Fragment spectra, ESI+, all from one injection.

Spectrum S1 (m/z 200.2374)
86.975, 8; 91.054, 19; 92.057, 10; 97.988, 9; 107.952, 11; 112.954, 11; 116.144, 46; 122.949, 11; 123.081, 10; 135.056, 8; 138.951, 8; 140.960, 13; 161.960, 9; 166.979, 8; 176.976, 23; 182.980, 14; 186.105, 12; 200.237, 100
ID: Composition C13H30N+; not identified further. RT = 3.8 min

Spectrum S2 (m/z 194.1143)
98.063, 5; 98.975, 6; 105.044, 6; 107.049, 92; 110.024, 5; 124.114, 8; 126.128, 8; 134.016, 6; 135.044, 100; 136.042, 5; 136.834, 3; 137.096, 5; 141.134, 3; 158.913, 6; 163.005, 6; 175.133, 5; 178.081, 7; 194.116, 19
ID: Small ions: 126.128 C8H16N+. RT = 4.2 min

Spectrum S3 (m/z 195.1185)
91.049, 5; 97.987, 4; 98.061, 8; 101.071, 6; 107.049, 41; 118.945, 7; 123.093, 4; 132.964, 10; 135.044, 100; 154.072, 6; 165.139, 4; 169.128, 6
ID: No confident match or formula. RT = 4.2 min

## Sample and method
Instrument: maXis
Method: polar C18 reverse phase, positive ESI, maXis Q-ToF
Run type: blank
Project: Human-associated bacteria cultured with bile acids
